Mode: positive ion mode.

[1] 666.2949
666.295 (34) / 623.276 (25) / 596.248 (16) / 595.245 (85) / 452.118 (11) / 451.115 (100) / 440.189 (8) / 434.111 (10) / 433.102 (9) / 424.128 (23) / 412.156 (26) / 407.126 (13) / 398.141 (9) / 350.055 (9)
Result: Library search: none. No confident formula. Observed at 521 s.

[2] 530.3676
439.268 (22) / 309.133 (45) / 281.138 (19) "C15H21O5+" / 263.127 (43) "C15H19O4+" / 253.070 (100) "C12H13O6+" / 235.060 (26) "C12H11O5+" / 225.075 (24) "C11H13O5+" / 209.081 (39) "C11H13O4+" / 207.065 (43) "C11H11O4+" / 181.085 (12) "C10H13O3+" / 181.049 (71) "C9H9O4+" / 179.070 (33) "C10H11O3+" / 163.075 (36) "C10H11O2+" / 161.060 (19) "C10H9O2+"
Result: Likely formula C28H48O8 ([M+NH4]+, ion C28H52NO8+). (p = 0.87). Observed at 524 s.

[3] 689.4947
689.494 (100) "C39H70NaO8+ (precursor)" / 410.260 (1) / 409.255 (11) "C21H38NaO6+" / 354.233 (2) / 353.229 (16) "C18H34NaO5+" / 351.214 (3) "C18H32NaO5+" / 337.274 (2) "C21H37O3+" / 337.234 (5) "C18H34NaO4+" / 335.219 (1) "C18H32NaO4+" / 109.101 (1) "C8H13+" / 95.085 (2) "C7H11+" / 81.070 (2) "C6H9+" / 69.070 (1) "C5H9+" / 67.054 (1) "C5H7+"
Result: Ion formula probably C39H70NaO8+. This spectrum alone may not be enough to confirm it. (p = 0.57). Observed at 522 s.

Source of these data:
Organism: Alternaria
Instrument: Q Exactive
Sample: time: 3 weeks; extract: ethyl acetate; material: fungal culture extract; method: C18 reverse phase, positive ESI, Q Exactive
Data set: Chemical and Genetic Fungal Diversity
Repository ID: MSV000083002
